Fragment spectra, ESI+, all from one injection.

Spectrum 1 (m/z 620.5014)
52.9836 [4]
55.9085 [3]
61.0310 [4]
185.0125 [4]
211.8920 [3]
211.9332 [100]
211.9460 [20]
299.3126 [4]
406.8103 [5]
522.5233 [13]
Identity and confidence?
The ion is C34H71NO6P+. Some main peaks are unassigned, so the spectrum may be mixed. It comes off at 1243 s.

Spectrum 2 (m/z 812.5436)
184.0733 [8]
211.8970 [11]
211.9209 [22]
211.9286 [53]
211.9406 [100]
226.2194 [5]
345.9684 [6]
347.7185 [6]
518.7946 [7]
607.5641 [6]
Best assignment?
Best ion formula, uncertain: C44H79NO10P+. A better scan would help confirm this. Some main peaks are unassigned, so the spectrum may be mixed. It comes off at 1252 s.

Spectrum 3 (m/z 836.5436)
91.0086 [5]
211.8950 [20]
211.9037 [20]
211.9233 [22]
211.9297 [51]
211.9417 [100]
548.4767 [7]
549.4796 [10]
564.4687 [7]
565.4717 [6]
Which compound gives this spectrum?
Best ion formula, uncertain: C46H79NO10P+. This spectrum alone may not be enough to confirm it. Some main peaks are unassigned, so the spectrum may be mixed. It comes off at 1253 s.

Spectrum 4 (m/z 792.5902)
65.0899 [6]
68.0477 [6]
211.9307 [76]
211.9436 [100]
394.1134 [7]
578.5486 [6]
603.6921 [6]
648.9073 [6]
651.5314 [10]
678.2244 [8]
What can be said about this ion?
Best ion formula, uncertain: C46H83NO7P+. Some main peaks are unassigned, so the spectrum may be mixed. It comes off at 1258 s.

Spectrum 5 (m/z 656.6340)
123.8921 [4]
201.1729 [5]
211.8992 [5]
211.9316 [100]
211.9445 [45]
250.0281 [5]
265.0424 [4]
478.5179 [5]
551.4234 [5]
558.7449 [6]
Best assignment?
Reads as inorganic or metal-containing ion. Confidence 0.80. It comes off at 1259 s.

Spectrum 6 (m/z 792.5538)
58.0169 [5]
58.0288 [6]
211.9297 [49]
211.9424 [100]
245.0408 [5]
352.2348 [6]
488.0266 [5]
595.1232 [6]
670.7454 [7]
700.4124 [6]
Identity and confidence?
Best ion formula, uncertain: C45H79NO8P+. Some main peaks are unassigned, so the spectrum may be mixed. It comes off at 1260 s.

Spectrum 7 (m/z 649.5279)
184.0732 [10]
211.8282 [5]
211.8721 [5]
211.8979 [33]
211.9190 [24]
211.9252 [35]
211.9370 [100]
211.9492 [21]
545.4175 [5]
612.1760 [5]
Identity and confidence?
The ion is C35H74N2O6P+. Some main peaks are unassigned, so the spectrum may be mixed. It comes off at 1265 s.

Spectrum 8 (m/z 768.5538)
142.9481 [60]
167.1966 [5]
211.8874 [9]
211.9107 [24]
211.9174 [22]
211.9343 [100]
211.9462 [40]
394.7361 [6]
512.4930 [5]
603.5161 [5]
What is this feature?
Best ion formula, uncertain: C43H79NO8P+. A better scan would help confirm this. Some main peaks are unassigned, so the spectrum may be mixed. It comes off at 1268 s.

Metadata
Organism or sample type: Saccharomyces cerevisiae
Acquired on: Q Exactive
Sample: method: LC-MS PRM, Q Exactive HF, C18 reverse phase; material: yeast lipid extract spiked with target lipid standards
Project: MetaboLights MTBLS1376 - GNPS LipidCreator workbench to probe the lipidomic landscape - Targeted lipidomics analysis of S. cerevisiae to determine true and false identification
Tags: GNPS Metabolomics MetaboLights
Accession: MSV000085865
